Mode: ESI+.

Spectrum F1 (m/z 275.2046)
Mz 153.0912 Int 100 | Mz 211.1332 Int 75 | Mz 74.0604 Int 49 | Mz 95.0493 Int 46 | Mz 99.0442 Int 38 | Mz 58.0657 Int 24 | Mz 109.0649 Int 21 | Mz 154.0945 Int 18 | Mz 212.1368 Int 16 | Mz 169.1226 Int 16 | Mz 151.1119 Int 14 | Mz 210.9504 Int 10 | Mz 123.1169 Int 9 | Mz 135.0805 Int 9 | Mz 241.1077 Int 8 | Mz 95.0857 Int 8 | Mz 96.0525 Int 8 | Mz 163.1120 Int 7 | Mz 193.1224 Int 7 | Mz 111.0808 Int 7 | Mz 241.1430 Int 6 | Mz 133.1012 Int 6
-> Low-mass fragments fit 74.0604 C3H8NO+, 58.0657 C3H8N+. No formula scored well. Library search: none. It comes off at 113 s.

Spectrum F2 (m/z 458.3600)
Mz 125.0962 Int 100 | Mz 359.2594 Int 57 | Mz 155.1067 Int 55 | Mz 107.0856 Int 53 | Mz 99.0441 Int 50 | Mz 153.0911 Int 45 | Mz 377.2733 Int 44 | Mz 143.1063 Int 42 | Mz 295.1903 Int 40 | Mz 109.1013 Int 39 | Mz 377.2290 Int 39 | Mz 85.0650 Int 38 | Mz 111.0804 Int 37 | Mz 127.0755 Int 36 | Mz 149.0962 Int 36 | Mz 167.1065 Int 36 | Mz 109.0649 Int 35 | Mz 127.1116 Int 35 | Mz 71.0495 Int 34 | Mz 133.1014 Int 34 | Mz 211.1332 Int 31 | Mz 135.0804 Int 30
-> Low-mass fragments fit 133.1014 C10H13+, 109.1013 C8H13+, 107.0856 C8H11+, 71.0495 C4H7O+. Candidate ion formulas, none certain: C29H48NO3+ 0.24. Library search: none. It comes off at 220 s.

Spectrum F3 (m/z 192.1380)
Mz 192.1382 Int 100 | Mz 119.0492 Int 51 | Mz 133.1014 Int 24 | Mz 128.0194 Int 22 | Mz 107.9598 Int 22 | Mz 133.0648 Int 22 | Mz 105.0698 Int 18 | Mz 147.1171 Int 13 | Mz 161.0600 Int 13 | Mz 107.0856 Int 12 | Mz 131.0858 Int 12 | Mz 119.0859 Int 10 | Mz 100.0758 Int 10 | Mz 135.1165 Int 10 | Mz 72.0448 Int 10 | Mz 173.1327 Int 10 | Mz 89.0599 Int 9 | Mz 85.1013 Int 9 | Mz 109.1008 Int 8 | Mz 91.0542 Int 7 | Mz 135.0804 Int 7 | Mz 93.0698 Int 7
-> C12H18NO+; most likely C12H17NO as [M+H]+. No structure assigned. (p = 0.84). It comes off at 221 s.
Peak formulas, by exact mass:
  72.0448: C3H6NO+
  85.1013: C6H13+
  91.0542: C7H7+
  93.0698: C7H9+ (C5H9NO lost)
  100.0758: C5H10NO+ (C7H8 lost)
  105.0698: C8H9+ (C4H9NO lost)
  107.0856: C8H11+ (C4H7NO lost)
  109.1008: C8H13+ (C4H5NO lost)
  119.0492: C8H7O+ (C4H11N lost)
  119.0859: C9H11+ (C3H7NO lost)
  131.0858: C10H11+ (C2H7NO lost)
  133.0648: C9H9O+ (C3H9N lost)
  133.1014: C10H13+ (C2H5NO lost)
  135.0804: C9H11O+ (C3H7N lost)
  135.1165: C10H15+ (C2H3NO lost)
  147.1171: C11H15+ (CH3NO lost)
  192.1382: C12H18NO+ precursor

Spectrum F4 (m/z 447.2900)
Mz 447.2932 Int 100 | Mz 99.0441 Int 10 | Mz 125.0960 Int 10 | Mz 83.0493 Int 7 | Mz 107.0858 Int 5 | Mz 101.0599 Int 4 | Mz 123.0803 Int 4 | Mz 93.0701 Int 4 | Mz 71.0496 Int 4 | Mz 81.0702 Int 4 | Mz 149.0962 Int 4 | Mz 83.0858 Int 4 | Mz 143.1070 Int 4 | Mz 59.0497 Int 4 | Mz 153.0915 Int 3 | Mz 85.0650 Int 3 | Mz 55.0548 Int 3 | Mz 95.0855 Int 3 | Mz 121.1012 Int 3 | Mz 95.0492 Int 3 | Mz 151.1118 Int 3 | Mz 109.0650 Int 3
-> Tentatively PPG (7), CC(O)COC(C)COC(C)COC(C)COC(C)COC(C)COC(C)CO (C21H44O8, [M+Na]+). This ion alone may not settle the call. (p = 0.57). It comes off at 214 s.
Peak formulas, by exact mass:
  55.0548: C4H7+
  59.0497: C3H7O+
  71.0496: C4H7O+
  81.0702: C6H9+
  83.0493: C5H7O+
  83.0858: C6H11+
  85.0650: C5H9O+
  93.0701: C7H9+
  95.0492: C6H7O+
  95.0855: C7H11+
  99.0441: C5H7O2+
  101.0599: C5H9O2+
  107.0858: C8H11+
  109.0650: C7H9O+
  123.0803: C8H11O+
  125.0960: C8H13O+
  143.1070: C8H15O2+
  149.0962: C10H13O+
  151.1118: C10H15O+
  153.0915: C9H13O2+
  447.2932: C21H44NaO8+ precursor

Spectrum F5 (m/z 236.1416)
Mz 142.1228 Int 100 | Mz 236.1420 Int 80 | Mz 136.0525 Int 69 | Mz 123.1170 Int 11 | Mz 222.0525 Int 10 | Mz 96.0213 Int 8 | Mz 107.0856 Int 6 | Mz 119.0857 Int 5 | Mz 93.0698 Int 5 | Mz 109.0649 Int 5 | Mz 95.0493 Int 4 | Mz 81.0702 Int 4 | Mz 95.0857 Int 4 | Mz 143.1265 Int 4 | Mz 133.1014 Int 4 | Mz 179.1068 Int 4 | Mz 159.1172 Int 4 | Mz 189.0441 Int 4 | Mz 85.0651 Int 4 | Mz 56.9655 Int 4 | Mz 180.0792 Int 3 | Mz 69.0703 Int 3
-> C11H23ClNO2+; most likely C11H22ClNO2 as [M+H]+. No structure assigned. (p = 0.71). It comes off at 203 s.
Peak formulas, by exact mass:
  81.0702: C6H9+
  93.0698: C7H9+
  95.0493: C6H7O+
  95.0857: C7H11+
  96.0213: C2H7ClNO+
  107.0856: C8H11+
  109.0649: C7H9O+
  119.0857: C9H11+
  123.1170: C9H15+
  136.0525: C5H11ClNO+
  142.1228: C8H16NO+ (C3H7ClO lost)
  236.1420: C11H23ClNO2+ precursor
Candidates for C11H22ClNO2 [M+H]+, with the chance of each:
  CC1(C)CC(O)CC(C)(C)N1OCCCl (in silico) (0.19)
  something else (0.81)

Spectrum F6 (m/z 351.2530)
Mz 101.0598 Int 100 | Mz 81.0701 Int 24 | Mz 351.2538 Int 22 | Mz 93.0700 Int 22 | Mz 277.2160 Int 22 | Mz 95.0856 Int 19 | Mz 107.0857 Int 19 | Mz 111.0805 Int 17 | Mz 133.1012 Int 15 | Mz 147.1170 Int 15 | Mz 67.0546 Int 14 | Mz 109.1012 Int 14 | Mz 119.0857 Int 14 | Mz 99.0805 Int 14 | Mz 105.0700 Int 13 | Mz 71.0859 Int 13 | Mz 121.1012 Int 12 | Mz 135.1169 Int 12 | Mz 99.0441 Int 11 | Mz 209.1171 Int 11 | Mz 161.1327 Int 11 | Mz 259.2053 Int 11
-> Tentative composition C21H35O4+. (p = 0.56). It comes off at 214 s.
Peak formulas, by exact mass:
  67.0546: C5H7+
  71.0859: C5H11+
  81.0701: C6H9+
  93.0700: C7H9+
  95.0856: C7H11+
  99.0441: C5H7O2+
  99.0805: C6H11O+
  101.0598: C5H9O2+
  105.0700: C8H9+
  107.0857: C8H11+
  109.1012: C8H13+
  111.0805: C7H11O+
  119.0857: C9H11+
  133.1012: C10H13+
  135.1169: C10H15+
  147.1170: C11H15+
  161.1327: C12H17+
  209.1171: C12H17O3+
  259.2053: C18H27O+ (C3H8O3 lost)
  277.2160: C18H29O2+ (C3H6O2 lost)
  351.2538: C21H35O4+ precursor

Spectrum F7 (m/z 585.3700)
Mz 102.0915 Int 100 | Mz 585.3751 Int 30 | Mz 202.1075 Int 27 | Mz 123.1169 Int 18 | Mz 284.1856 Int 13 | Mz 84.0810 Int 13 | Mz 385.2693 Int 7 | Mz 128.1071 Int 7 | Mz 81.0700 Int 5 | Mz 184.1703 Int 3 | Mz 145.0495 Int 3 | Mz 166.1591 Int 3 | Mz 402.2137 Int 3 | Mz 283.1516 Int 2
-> Tentative composition C30H53N2O9+. (p = 0.69). It comes off at 114 s.
Peak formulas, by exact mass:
  81.0700: C6H9+
  84.0810: C5H10N+
  102.0915: C5H12NO+
  123.1169: C9H15+
  128.1071: C7H14NO+
  202.1075: C9H16NO4+
  284.1856: C15H26NO4+
  385.2693: C20H37N2O5+
  585.3751: C30H53N2O9+ precursor
Candidates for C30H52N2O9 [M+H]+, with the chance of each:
  CC1(C)CC(OC(=O)CCC(=O)OC2CC(C)(C)N(CCOC(=O)CCC(=O)O)C(C)(C)C2)CC(C)(C)N1CCO (in silico) (0.10)
  something else (0.90)

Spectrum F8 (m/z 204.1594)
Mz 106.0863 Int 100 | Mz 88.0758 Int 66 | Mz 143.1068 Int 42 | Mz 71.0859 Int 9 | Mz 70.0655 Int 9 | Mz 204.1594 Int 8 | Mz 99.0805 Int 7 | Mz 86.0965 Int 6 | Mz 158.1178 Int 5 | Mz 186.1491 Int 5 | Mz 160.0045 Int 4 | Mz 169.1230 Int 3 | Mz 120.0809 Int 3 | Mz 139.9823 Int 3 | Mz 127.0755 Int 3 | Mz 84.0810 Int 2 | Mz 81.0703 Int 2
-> Likely N,N-bis(2-hydroxyethyl)hexanamide, CCCCCC(=O)N(CCO)CCO (C10H21NO3, [M+H]+). (p = 0.73). It comes off at 136 s.
Peak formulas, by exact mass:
  70.0655: C4H8N+
  71.0859: C5H11+
  86.0965: C5H12N+
  88.0758: C4H10NO+
  99.0805: C6H11O+
  106.0863: C4H12NO2+ (C6H10O lost)
  143.1068: C8H15O2+ (C2H7NO lost)
  158.1178: C8H16NO2+ (C2H6O lost)
  186.1491: C10H20NO2+ (H2O lost)
  204.1594: C10H22NO3+ precursor
Candidates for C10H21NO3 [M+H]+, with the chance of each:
  N,N-bis(2-hydroxyethyl)hexanamide, CCCCCC(=O)N(CCO)CCO (0.73)
  something else (0.27)

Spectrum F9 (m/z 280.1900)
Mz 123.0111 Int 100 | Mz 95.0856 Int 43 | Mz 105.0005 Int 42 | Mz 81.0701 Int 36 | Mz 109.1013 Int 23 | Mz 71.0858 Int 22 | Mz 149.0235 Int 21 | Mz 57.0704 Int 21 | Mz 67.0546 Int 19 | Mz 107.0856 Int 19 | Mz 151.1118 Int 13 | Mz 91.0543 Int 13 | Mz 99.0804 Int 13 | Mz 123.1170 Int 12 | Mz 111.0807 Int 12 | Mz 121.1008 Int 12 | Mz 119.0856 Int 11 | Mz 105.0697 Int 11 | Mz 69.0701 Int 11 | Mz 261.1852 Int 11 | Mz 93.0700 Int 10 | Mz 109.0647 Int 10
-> Low-mass fragments fit 123.1170 C9H15+, 119.0856 C9H11+, 111.0807 C7H11O+, 109.1013 C8H13+, 107.0856 C8H11+, 105.0697 C8H9+, 95.0856 C7H11+, 93.0700 C7H9+, 91.0543 C7H7+, 81.0701 C6H9+, 71.0858 C5H11+, 69.0701 C5H9+, 67.0546 C5H7+, 57.0704 C4H9+. No formula scored well. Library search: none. It comes off at 259 s.

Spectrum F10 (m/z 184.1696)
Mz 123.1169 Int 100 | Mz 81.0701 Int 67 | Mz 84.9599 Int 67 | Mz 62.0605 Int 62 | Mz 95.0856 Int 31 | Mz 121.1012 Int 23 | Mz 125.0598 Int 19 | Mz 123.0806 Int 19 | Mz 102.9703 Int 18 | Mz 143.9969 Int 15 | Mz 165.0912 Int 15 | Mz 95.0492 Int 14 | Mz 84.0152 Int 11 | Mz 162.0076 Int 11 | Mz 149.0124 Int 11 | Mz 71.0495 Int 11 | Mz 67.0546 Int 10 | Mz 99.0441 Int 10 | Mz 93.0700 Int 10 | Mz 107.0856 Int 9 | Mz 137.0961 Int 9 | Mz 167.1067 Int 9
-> Tentative composition C11H22NO+. (p = 0.63). It comes off at 133 s.
Peak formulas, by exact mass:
  62.0605: C2H8NO+
  67.0546: C5H7+
  71.0495: C4H7O+
  81.0701: C6H9+
  93.0700: C7H9+ (C4H13NO lost)
  95.0492: C6H7O+ (C5H15N lost)
  95.0856: C7H11+ (C4H11NO lost)
  107.0856: C8H11+ (C3H11NO lost)
  123.1169: C9H15+ (C2H7NO lost)

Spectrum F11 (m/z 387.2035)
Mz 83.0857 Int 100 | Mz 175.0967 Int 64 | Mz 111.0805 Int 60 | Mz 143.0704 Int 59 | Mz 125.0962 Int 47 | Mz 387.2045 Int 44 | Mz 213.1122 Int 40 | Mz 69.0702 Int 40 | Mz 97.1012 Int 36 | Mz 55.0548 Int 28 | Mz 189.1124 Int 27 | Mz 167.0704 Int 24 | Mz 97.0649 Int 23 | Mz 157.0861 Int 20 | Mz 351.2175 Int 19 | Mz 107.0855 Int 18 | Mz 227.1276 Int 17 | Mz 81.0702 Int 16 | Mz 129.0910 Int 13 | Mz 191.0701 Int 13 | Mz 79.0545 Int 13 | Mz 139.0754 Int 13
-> C19H31O8+; most likely C19H30O8 as [M+H]+. No structure assigned. (p = 0.78). It comes off at 210 s.
Peak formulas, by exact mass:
  55.0548: C4H7+
  69.0702: C5H9+
  79.0545: C6H7+
  81.0702: C6H9+
  83.0857: C6H11+
  97.0649: C6H9O+
  97.1012: C7H13+
  107.0855: C8H11+
  111.0805: C7H11O+
  125.0962: C8H13O+
  129.0910: C7H13O2+
  139.0754: C8H11O2+
  143.0704: C7H11O3+
  157.0861: C8H13O3+
  167.0704: C9H11O3+
  175.0967: C8H15O4+
  189.1124: C9H17O4+
  191.0701: C11H11O3+
  213.1122: C11H17O4+
  227.1276: C12H19O4+
  387.2045: C19H31O8+ precursor

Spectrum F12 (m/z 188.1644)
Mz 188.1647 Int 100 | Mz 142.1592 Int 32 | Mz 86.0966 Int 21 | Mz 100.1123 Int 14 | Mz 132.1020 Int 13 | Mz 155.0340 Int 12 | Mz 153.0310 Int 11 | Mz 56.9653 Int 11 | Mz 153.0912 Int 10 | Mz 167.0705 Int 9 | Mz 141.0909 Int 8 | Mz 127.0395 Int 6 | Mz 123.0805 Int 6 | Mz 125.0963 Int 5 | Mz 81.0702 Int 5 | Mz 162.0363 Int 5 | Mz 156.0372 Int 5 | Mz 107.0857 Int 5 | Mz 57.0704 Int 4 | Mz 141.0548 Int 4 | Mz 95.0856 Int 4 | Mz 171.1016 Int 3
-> Tentatively 2-(dibutylamino)acetic acid, CCCCN(CCCC)CC(=O)O or a related isomer (C10H21NO2, [M+H]+). Class: Carboxylic acids and derivatives. (p = 0.50). It comes off at 105 s.
Peak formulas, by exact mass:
  57.0704: C4H9+
  81.0702: C6H9+
  86.0966: C5H12N+
  95.0856: C7H11+ (C3H11NO2 lost)
  100.1123: C6H14N+ (C4H8O2 lost)
  107.0857: C8H11+ (C2H11NO2 lost)
  125.0963: C8H13O+ (C2H9NO lost)
  132.1020: C6H14NO2+ (C4H8 lost)
  142.1592: C9H20N+ (CH2O2 lost)
  188.1647: C10H22NO2+ precursor
Candidates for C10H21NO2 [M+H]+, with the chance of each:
  2-(dibutylamino)acetic acid, CCCCN(CCCC)CC(=O)O (0.37)
  N-butyl-N-(2-oxoethyl)butan-1-amine oxide, CCCC[N+]([O-])(CC=O)CCCC (0.03)
  something else (0.60)

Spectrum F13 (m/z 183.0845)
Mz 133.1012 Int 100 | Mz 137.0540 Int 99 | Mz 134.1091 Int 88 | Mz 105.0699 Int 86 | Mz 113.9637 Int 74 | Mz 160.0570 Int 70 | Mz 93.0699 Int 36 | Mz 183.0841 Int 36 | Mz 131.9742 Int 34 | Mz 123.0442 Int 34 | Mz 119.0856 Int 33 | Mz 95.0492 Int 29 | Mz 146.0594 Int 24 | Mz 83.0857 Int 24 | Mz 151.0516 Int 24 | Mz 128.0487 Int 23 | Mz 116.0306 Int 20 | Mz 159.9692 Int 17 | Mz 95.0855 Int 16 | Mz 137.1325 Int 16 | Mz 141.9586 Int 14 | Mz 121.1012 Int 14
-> Tentative composition C10H15OS+. May be an in-source fragment. It comes off at 180 s.

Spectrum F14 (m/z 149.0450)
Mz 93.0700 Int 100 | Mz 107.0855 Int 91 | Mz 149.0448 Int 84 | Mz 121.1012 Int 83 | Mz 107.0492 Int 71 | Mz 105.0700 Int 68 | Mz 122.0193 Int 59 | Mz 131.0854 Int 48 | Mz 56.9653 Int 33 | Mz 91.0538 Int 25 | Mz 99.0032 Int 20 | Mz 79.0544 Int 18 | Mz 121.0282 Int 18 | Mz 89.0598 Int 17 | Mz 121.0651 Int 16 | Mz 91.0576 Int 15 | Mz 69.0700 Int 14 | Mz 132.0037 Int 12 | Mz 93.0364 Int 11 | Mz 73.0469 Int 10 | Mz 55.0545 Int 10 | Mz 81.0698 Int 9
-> Low-mass fragments fit 91.0538 C7H7+, 89.0598 C4H9O2+, 79.0544 C6H7+. Possible markers: 91.0538 (benzyl or tropylium), 89.0598 (polyethylene glycol unit). No formula scored well. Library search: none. It comes off at 149 s.

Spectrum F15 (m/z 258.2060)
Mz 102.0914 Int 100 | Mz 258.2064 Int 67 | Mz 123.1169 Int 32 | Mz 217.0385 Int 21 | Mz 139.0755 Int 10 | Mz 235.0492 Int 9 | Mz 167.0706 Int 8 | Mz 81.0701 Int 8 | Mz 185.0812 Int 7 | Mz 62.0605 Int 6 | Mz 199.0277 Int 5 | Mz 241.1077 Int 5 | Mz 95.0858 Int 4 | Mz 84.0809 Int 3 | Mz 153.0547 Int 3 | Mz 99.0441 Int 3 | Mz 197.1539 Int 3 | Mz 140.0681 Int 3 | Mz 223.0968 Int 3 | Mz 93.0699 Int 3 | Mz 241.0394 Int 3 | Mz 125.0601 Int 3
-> Tentative composition C14H28NO3+. (p = 0.76). It comes off at 102 s.
Peak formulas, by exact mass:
  62.0605: C2H8NO+
  81.0701: C6H9+
  102.0914: C5H12NO+
  123.1169: C9H15+
  139.0755: C8H11O2+
  258.2064: C14H28NO3+ precursor

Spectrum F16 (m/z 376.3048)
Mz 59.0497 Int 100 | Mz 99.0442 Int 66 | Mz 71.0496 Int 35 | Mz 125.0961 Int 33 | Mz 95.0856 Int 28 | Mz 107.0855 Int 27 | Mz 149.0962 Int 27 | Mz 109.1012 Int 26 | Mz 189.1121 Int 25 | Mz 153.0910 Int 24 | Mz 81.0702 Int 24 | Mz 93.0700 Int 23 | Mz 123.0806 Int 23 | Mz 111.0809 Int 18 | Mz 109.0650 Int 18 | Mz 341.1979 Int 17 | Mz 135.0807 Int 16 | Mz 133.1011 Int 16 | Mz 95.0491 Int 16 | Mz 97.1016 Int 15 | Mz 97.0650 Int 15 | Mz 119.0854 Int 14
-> C20H42NO5+; most likely C20H38O5 as [M+NH4]+. No structure assigned. (p = 0.80). It comes off at 227 s.
Peak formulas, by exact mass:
  59.0497: C3H7O+
  71.0496: C4H7O+
  81.0702: C6H9+
  93.0700: C7H9+
  95.0491: C6H7O+
  95.0856: C7H11+
  97.0650: C6H9O+
  97.1016: C7H13+
  99.0442: C5H7O2+
  107.0855: C8H11+
  109.0650: C7H9O+
  109.1012: C8H13+
  111.0809: C7H11O+
  119.0854: C9H11+
  123.0806: C8H11O+
  125.0961: C8H13O+
  133.1011: C10H13+
  135.0807: C9H11O+
  149.0962: C10H13O+
  153.0910: C9H13O2+
  189.1121: C9H17O4+

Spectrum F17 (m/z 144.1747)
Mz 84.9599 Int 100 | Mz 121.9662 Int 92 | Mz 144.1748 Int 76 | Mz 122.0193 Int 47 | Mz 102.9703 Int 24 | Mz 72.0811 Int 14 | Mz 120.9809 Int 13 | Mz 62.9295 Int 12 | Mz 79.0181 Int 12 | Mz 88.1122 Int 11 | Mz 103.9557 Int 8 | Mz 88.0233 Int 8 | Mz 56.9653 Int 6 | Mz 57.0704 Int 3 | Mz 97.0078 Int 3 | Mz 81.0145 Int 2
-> Tentative composition C9H22N+. The call may need more than this one scan. Much of the strong signal is not assigned to this ion. It comes off at 96 s.

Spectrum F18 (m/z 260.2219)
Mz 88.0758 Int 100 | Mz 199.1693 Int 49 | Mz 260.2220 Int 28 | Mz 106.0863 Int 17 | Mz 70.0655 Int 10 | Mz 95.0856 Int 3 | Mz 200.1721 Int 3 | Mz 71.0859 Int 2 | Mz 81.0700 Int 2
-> C14H30NO3+; most likely C14H29NO3 as [M+H]+. No structure assigned. Class: Fatty Acyls. (p = 0.99). It comes off at 239 s.
Peak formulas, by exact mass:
  70.0655: C4H8N+
  88.0758: C4H10NO+
  106.0863: C4H12NO2+
  199.1693: C12H23O2+ (C2H7NO lost)
  260.2220: C14H30NO3+ precursor
Candidates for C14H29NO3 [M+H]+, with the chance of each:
  N,N-bis(2-hydroxyethyl)decanamide, CCCCCCCCCC(=O)N(CCO)CCO (0.30)
  2-(2-hydroxyethylamino)ethyl decanoate, CCCCCCCCCC(=O)OCCNCCO (0.12)
  something else (0.58)

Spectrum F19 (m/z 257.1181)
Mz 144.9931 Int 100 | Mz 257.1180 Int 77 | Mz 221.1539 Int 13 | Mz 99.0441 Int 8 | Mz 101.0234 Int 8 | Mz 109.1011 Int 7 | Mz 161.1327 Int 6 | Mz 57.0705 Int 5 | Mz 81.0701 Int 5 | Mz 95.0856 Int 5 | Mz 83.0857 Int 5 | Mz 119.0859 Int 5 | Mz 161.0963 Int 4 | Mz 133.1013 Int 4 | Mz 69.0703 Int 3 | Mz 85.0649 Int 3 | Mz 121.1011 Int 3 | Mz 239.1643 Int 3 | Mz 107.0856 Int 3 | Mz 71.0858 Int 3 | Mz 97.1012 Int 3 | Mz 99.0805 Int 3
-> Tentative composition C11H22NaO3S+. (p = 0.59). It comes off at 261 s.
Peak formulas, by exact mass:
  57.0705: C4H9+
  81.0701: C6H9+
  83.0857: C6H11+
  95.0856: C7H11+
  99.0441: C5H7O2+
  101.0234: C4H5O3+
  109.1011: C8H13+
  119.0859: C9H11+
  144.9931: C3H6NaO3S+
  257.1180: C11H22NaO3S+ precursor

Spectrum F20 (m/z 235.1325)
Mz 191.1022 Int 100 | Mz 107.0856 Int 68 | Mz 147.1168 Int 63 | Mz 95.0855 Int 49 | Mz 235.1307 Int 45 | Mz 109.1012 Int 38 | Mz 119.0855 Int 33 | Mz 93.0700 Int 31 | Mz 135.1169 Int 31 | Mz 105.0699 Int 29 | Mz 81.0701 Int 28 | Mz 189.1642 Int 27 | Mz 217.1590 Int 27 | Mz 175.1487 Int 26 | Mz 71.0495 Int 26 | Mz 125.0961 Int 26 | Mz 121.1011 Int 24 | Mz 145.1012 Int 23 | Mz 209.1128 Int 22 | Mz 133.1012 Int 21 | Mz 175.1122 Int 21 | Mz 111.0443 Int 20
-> The ion is C14H19O3+. (p = 1.00). It comes off at 205 s.
Peak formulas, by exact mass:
  71.0495: C4H7O+
  81.0701: C6H9+
  93.0700: C7H9+
  95.0855: C7H11+
  105.0699: C8H9+
  107.0856: C8H11+
  109.1012: C8H13+
  111.0443: C6H7O2+
  119.0855: C9H11+
  125.0961: C8H13O+
  133.1012: C10H13+
  135.1169: C10H15+
  145.1012: C11H13+ (C3H6O3 lost)
  147.1168: C11H15+ (C3H4O3 lost)
  175.1122: C12H15O+ (C2H4O2 lost)
  235.1307: C14H19O3+ precursor

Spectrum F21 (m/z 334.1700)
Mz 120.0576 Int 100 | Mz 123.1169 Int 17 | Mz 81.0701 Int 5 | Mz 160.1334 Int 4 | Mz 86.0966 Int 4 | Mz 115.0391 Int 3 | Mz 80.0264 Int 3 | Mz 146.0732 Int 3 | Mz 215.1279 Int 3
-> Low-mass fragments fit 123.1169 C9H15+, 81.0701 C6H9+. No formula scored well. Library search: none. It comes off at 135 s.

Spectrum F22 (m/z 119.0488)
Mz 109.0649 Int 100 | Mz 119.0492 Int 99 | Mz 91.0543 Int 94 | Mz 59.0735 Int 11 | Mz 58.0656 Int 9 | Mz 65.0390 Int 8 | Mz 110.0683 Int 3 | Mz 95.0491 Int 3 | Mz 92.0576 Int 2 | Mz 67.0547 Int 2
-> The ion is C8H7O+. May be an in-source fragment. It comes off at 232 s.

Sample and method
Source: Homo sapiens
MS platform: Q Exactive
Preparation in this study: Dry swabs extracted with ethanol-water (9:1) or methanol for urine, with sulfa drug internal standards; reverse-phase C18 LC-MS, positive electrospray, Q Exactive.
Clinical group: healthy
Material: arm skin
Method: C18 positive ESI, Q Exactive
Extract: ethanol-water (9:1)
Project: Amerindians UrbanizationGradient
